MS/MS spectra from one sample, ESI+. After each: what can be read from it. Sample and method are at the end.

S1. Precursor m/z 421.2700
57.0704/4 [C4H9+];
71.0860/6 [C5H11+];
95.0860/4;
98.9843/33 [H4O4P+];
155.0107/80 [C3H8O5P+];
183.0421/100 [C5H12O5P+]
Result: Ion formula probably C21H42O6P+. (p = 0.58). Observed at 7.4 min.

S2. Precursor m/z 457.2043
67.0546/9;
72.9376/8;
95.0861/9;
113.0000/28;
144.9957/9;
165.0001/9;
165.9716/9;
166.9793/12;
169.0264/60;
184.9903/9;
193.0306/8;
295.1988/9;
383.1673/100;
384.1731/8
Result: Low-mass fragments fit 95.0861 C7H11+, 67.0546 C5H7+. Observed at 7.3 min.

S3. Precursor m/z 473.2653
69.0701/6 [C5H9+];
81.0700/6 [C6H9+];
97.1006/6 [C7H13+];
134.9821/55 [CH5NaO4P+];
147.0666/5;
155.0106/6;
209.0189/10 [C4H11NaO6P+];
216.9045/6;
224.2686/5;
233.0495/5;
245.2374/5;
253.2506/5;
339.2914/26 [C21H39O3+ (CH4NaO4P lost)];
473.2660/100 [C22H43NaO7P+ precursor]
Result: [M+Na]+ of C22H43O7P; a weak lead is CCCCCCCCC=CCCCCCCCC(=O)OCC(O)COP(=O)(O)OC or something close to it. Class: Glycerophospholipids. (p = 0.51). Observed at 7.4 min.
Possible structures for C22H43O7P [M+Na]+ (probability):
- CCCCCCCCC=CCCCCCCCC(=O)OCC(O)COP(=O)(O)OC, p=51%
- CCCCCCCCC=CCCCCCCCC(=O)OC(CO)COP(=O)(O)OC, p=8%
- not listed, p=41%

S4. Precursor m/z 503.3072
57.0702/6 [C4H9+];
59.0256/4;
69.9882/5;
87.0443/7 [C4H7O2+];
89.0599/100 [C4H9O2+];
133.0863/41 [C6H13O3+];
173.2168/6;
186.9686/11;
191.2303/5;
202.9421/21;
240.9569/11;
249.7947/6
Result: Likely undecaethylene glycol, OCCOCCOCCOCCOCCOCCOCCOCCOCCOCCOCCO (C22H46O12, [M+H]+). Class: Organooxygen compounds. This scan alone may not settle the call. (p = 0.90). Observed at 7.3 min.
Possible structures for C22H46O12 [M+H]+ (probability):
- undecaethylene glycol, OCCOCCOCCOCCOCCOCCOCCOCCOCCOCCOCCO, p=90%
- not listed, p=10%

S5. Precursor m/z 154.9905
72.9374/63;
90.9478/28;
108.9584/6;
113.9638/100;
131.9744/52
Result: Likely inorganic or metal-containing ion. (p = 0.80). Observed at 7.6 min.

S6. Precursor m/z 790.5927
57.0704/4 [C4H9+];
87.0443/14 [C4H7O2+];
89.0599/100 [C4H9O2+];
133.0861/64 [C6H13O3+];
177.1122/16 [C8H17O4+]
Result: Ion formula probably C39H84NO14+. (p = 0.58). Observed at 7.2 min.
Possible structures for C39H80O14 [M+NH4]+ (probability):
- CCCCCCCCCCCCCOCCOCCOCCOCCOCCOCCOCCOCCOCCOCCOCCOCCOCCO, p=47%
- not listed, p=53%

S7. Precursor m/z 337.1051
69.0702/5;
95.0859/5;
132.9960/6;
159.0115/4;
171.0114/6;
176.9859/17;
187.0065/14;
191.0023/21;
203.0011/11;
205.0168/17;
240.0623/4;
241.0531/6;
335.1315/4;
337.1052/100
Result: Ion formula probably C18H18NaO5+. This scan alone may not settle the call. Observed at 7.5 min.

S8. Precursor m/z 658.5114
87.0442/6 [C4H7O2+];
89.0599/100 [C4H9O2+];
133.0862/63 [C6H13O3+];
177.1126/17 [C8H17O4+];
459.2810/7 [C20H43O11+ (C13H29N lost)]
Result: Ion C33H72NO11+, likely [M+NH4]+ of C33H68O11; structure open. Class: Organooxygen compounds. (p = 0.78). Observed at 7.3 min.
Possible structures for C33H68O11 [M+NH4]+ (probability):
- C13-Alcohol-10-ethoxylate, CCCCCCCCCCCCCOCCOCCOCCOCCOCCOCCOCCOCCOCCOCCO, p=23%
- CCCCCCCCCCCC(C)OCCOCCOCCOCCOCCOCCOCCOCCOCCOCCO, p=20%
- CC(C)CCCCCCCCCCOCCOCCOCCOCCOCCOCCOCCOCCOCCOCCO, p=5%
- not listed, p=52%

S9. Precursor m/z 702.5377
87.0444/10 [C4H7O2+];
89.0599/100 [C4H9O2+];
133.0862/68 [C6H13O3+];
177.1127/15 [C8H17O4+];
184.0735/4;
503.3073/5 [C22H47O12+ (C13H29N lost)]
Result: Ion formula probably C35H76NO12+. (p = 0.58). Observed at 7.3 min.
Possible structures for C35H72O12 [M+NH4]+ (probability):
- CCCCCCCCCCCCCOCCOCCOCCOCCOCCOCCOCCOCCOCCOCCOCCO, p=41%
- not listed, p=59%

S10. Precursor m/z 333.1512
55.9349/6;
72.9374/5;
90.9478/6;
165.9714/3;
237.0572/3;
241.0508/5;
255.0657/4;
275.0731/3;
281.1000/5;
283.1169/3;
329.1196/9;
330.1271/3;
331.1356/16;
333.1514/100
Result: Likely iron adduct ion: FeC16H27N3O+. (p = 0.70). Observed at 7.5 min.

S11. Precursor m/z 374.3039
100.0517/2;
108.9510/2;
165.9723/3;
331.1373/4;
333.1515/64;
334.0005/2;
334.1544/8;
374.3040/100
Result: Composition C22H41NNaO2+; not identified further. Another ion of the same compound would help confirm this. Observed at 7.5 min.

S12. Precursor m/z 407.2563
113.0001/50 [CH6O4P+];
169.0263/100 [C4H10O5P+]
Result: Ion C20H40O6P+, likely [M+H]+ of C20H39O6P; structure open. Class: Glycerophospholipids. (p = 0.81). Observed at 7.6 min.
Possible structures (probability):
- CCCCCCCCCCCCCCCC(=O)OCC1COP(=O)(OC)O1 as [M+H]+ (in silico), p=16%
- CCCCCCCCCCCCCCCC(=O)OCC(O)COP(=O)(O)OC as [M+H-H2O]+, p=9%
- not listed, p=75%

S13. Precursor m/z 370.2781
55.0548/15 [C4H7+];
57.0704/12 [C4H9+];
67.0546/25 [C5H7+];
69.0703/19 [C5H9+];
76.0219/12 [C2H6NS+];
81.0703/28 [C6H9+];
83.0858/16 [C6H11+];
87.0266/13 [C4H7S+];
95.0856/33 [C7H11+];
97.1014/13 [C7H13+];
109.1015/13 [C8H13+];
266.2848/25 [C18H36N+ (C3H4O2S lost)];
324.2735/13 [C20H38NS+ (CH2O2 lost)];
370.2780/100 [C21H40NO2S+ precursor]
Result: Ion formula probably C21H40NO2S+. (p = 0.66). Observed at 7.2 min.
Possible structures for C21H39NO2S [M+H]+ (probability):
- CCCCCCCCC=CCCCCCCCC1NC(C(=O)O)CS1 (in silico), p=16%
- not listed, p=84%

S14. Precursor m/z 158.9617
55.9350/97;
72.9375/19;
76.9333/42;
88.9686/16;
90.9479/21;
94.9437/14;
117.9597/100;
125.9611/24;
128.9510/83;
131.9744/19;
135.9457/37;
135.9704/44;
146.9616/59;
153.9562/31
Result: Likely inorganic or metal-containing ion. (p = 0.80). Observed at 7.5 min.

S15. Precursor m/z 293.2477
67.0547/67 [C5H7+];
69.0703/11 [C5H9+];
81.0702/100 [C6H9+];
93.0700/11 [C7H9+];
95.0857/90 [C7H11+ (C12H22O2 lost)];
107.0857/10 [C8H11+ (C11H22O2 lost)];
109.1014/44 [C8H13+ (C11H20O2 lost)];
121.1014/13 [C9H13+ (C10H20O2 lost)];
123.1170/27 [C9H15+ (C10H18O2 lost)];
135.1171/10 [C10H15+ (C9H18O2 lost)];
137.1328/13 [C10H17+ (C9H16O2 lost)];
173.1328/11;
243.2113/9 [C18H27+ (CH6O2 lost)];
293.2480/19 [C19H33O2+ precursor]
Result: A weak lead: FA 18:3 methyl ester, C19H32O2, [M+H]+. (p = 0.59). Observed at 7.3 min.

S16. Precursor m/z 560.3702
57.0704/4 [C4H9+];
62.9769/3;
86.0968/16 [C5H12N+];
95.0856/6 [C7H11+];
104.1072/100 [C5H14NO+];
146.9817/15 [C2H5NaO4P+];
240.9569/7;
292.3083/4;
395.0117/3;
479.1856/7;
501.2972/31 [C24H47NaO7P+ (C3H9N lost)];
560.3713/5 [C27H56NNaO7P+ precursor]
Result: Probably LPC 19:0, C27H56NO7P, as [M+Na]+. (p = 0.88). Observed at 7.2 min.

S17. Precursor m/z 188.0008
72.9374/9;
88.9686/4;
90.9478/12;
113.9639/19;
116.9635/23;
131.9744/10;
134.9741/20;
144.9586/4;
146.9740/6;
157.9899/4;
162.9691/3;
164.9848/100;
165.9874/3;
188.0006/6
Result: Likely inorganic or metal-containing ion. (p = 0.80). Observed at 7.3 min.

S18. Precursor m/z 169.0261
57.0341/9 [C3H5O+ (CH5O4P lost)];
88.9684/4;
113.0000/100 [CH6O4P+ (C3H4O lost)];
113.9639/4;
117.9598/26;
118.9604/3;
118.9676/10;
119.9574/7;
135.9704/11;
146.9739/12;
164.9848/5;
169.0264/20 [C4H10O5P+ precursor]
Result: Ion C4H10O5P+, likely [M+H]+ of C4H9O5P; structure open. Class: Organic phosphoric acids and derivatives. This scan alone may not settle the call. (p = 0.84). Observed at 7.3 min.
Possible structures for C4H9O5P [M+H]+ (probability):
- methyl oxiran-2-ylmethyl hydrogen phosphate, COP(=O)(O)OCC1CO1, p=12%
- COP1(=O)OCC(O)CO1, p=3%
- not listed, p=85%

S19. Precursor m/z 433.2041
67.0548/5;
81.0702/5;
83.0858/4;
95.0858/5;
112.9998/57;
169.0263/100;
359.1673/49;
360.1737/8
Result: Tentative formulas, best first: C18H34NaO10+ 0.67. The first would be C18H34O10 as [M+Na]+. If C18H34NaO10+: fragment formulas: 359.1673 C15H28NaO8+, 95.0858 C7H11+, 83.0858 C6H11+, 81.0702 C6H9+, 67.0548 C5H7+. Observed at 7.3 min.

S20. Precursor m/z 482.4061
89.0599/100;
133.0862/62;
177.1125/19;
195.1228/4;
283.1753/45 [C12H27O7+ (C13H29N lost)];
341.3058/7
Result: Ion C25H56NO7+, likely [M+NH4]+ of C25H52O7; structure open. Class: Organooxygen compounds. (p = 0.88). Observed at 7.4 min.
Possible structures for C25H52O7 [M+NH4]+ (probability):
- CCCCCCCCCCCCCOCCOCCOCCOCCOCCOCCO, p=27%
- CCCCCCCCCCCC(C)OCCOCCOCCOCCOCCOCCO (in silico), p=8%
- not listed, p=65%

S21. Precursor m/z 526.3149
57.0704/15 [C4H9+];
60.0448/11 [C2H6NO+];
71.0859/15 [C5H11+];
85.1013/12 [C6H13+];
88.0395/67 [C3H6NO2+];
95.0859/11 [C7H11+];
98.9844/9 [H4O4P+];
104.1071/20 [C5H14NO+];
106.0501/34 [C3H8NO3+];
155.0106/38 [C3H8O5P+];
184.0738/22 [C5H15NO4P+];
341.3058/100 [C21H41O3+ (C3H8NO6P lost)];
342.3103/8;
421.2699/10 [C21H42O6P+ (C3H7NO3 lost)]
Result: A weak lead: LPS 18:0, C24H48NO9P, [M+H]+. (p = 0.92). Observed at 7.2 min.

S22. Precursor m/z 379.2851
81.0702/36 [C6H9+];
93.0701/28 [C7H9+];
95.0857/32 [C7H11+];
105.0702/31 [C8H9+];
119.0858/44 [C9H11+];
121.1015/47 [C9H13+];
133.1013/38 [C10H13+];
175.1481/26 [C13H19+];
185.1332/29 [C14H17+ (C9H22O4 lost)];
203.1799/49 [C15H23+ (C8H16O4 lost)];
245.2269/35 [C18H29+ (C5H10O4 lost)];
269.2268/65 [C20H29+ (C3H10O4 lost)];
287.2372/100 [C20H31O+ (C3H8O3 lost)];
379.2851/56 [C23H39O4+ precursor]
Result: Ion C23H39O4+, likely [M+H]+ of C23H38O4; structure open. Class: Glycerolipids. (p = 0.99). Observed at 7.3 min.

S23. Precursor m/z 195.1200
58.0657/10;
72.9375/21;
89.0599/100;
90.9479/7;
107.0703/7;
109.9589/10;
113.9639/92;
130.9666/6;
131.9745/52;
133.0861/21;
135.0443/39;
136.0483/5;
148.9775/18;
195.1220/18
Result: No annotation. Observed at 7.4 min.

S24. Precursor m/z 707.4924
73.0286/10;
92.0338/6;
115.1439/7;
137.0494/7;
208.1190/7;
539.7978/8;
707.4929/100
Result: Composition C35H72NaO12+; not identified further. Another ion of the same compound would help confirm this. Observed at 7.3 min.

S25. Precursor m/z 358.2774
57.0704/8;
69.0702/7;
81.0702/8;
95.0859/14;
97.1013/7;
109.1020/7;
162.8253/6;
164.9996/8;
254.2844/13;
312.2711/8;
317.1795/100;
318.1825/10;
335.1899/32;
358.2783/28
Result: Low-mass fragments fit 109.1020 C8H13+, 97.1013 C7H13+, 95.0859 C7H11+, 81.0702 C6H9+, 69.0702 C5H9+, 57.0704 C4H9+. Observed at 7.5 min.

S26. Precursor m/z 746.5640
87.0443/12 [C4H7O2+];
89.0599/100 [C4H9O2+];
131.0707/4;
133.0862/67 [C6H13O3+];
177.1125/17 [C8H17O4+]
Result: Ion C37H80NO13+, likely [M+NH4]+ of C37H76O13; structure open. Class: Organooxygen compounds. (p = 0.89). Observed at 7.2 min.
Possible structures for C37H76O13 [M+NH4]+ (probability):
- CCCCCCCCCCCCCOCCOCCOCCOCCOCCOCCOCCOCCOCCOCCOCCOCCO, p=46%
- CC(C)CCCCCCCCCCOCCOCCOCCOCCOCCOCCOCCOCCOCCOCCOCCOCCO, p=4%
- not listed, p=50%

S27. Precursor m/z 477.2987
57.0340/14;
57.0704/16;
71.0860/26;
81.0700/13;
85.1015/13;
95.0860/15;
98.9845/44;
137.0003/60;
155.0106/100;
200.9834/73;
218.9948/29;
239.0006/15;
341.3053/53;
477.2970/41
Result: Low-mass fragments fit 95.0860 C7H11+, 85.1015 C6H13+, 81.0700 C6H9+, 71.0860 C5H11+, 57.0704 C4H9+, 57.0340 C3H5O+. Observed at 7.5 min.

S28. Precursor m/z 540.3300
57.0705/11 [C4H9+];
71.0860/29 [C5H11+];
85.1015/10 [C6H13+];
86.0967/19 [C5H12N+];
88.0395/89 [C3H6NO2+];
98.9843/11 [H4O4P+];
104.1071/79 [C5H14NO+];
105.1106/17;
106.0500/52 [C3H8NO3+];
155.0108/41 [C3H8O5P+];
184.0737/89 [C5H15NO4P+];
185.0771/26;
355.3208/100 [C22H43O3+ (C3H8NO6P lost)];
356.3264/15
Result: A weak lead: LPS 19:0, C25H50NO9P, [M+H]+. (p = 0.67). Observed at 7.3 min.

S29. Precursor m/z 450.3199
112.9999/4;
151.0753/5 [C9H11O2+];
161.2108/3;
169.0265/3;
190.8834/3;
271.8589/3;
332.1429/4;
333.1507/5;
358.3107/10 [C24H40NO+ (H5NaO4 lost)];
359.3097/4;
360.3241/46 [C22H43NNaO+ (C2H2O4 lost)];
361.3303/4;
432.0684/5;
450.3196/100 [C24H45NNaO5+ precursor]
Result: Ion formula probably C24H45NNaO5+. This scan alone may not settle the call. (p = 0.72). Observed at 7.5 min.

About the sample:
Organism or sample type: Mus musculus
Mass spectrometer: Q Exactive
Study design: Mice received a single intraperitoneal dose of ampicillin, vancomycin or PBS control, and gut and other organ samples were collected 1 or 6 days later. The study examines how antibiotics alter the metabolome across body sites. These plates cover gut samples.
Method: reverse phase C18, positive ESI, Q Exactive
Material: ileum
Extract: methanol-water (1:1)
Data set: ABX 3D Mouse Plates 1-16
